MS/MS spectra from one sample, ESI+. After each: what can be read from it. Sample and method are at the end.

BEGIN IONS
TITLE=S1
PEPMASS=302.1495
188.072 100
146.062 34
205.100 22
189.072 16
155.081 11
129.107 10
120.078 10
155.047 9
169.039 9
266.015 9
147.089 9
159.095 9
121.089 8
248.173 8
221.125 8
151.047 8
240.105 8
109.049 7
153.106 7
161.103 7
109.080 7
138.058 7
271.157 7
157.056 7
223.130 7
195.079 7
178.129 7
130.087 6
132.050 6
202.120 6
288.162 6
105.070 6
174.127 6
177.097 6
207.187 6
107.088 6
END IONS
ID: By mass alone: 109.049 C3H9O4+, 105.070 C8H9+. It comes off at 2.1 min.

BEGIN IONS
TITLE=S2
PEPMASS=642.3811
215.139 100 C10H19N2O3+
171.114 49 C8H15N2O2+
203.103 35
328.189 31
311.170 30
602.022 29
410.239 23
329.184 18
240.142 16
143.121 15
215.104 15
282.182 15 C14H24N3O3+
428.247 14 C14H34N7O8+
197.166 13 C11H21N2O+
315.168 13
169.134 12 C9H17N2O+
344.167 11
400.255 11
312.173 11
297.156 11
284.162 10
298.152 9
382.241 9
197.128 9 C10H17N2O2+
361.156 9
254.145 9 C7H20N5O5+
159.078 8 C6H11N2O3+
228.134 8 C10H18N3O3+
198.091 8 C13H12NO+
225.159 8
230.153 8
227.138 8
216.105 8
216.147 8 C8H18N5O2+
226.149 7
383.256 7
END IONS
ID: C29H52N7O9+; most likely C29H51N7O9 as [M+H]+. No structure assigned. A better scan would help confirm this. It comes off at 3.1 min.

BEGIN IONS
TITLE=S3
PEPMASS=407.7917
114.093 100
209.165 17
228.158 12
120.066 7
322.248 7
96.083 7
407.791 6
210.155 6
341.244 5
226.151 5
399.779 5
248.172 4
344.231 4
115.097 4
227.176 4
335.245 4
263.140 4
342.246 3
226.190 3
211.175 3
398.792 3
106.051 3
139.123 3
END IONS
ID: By mass alone: 120.066 C4H10NO3+, 114.093 C6H12NO+. It comes off at 3.6 min.

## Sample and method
Source: Bacillus subtilis
Instrument: maXis
Strain: EA-CB0015
Genotype: morphotype T
Title: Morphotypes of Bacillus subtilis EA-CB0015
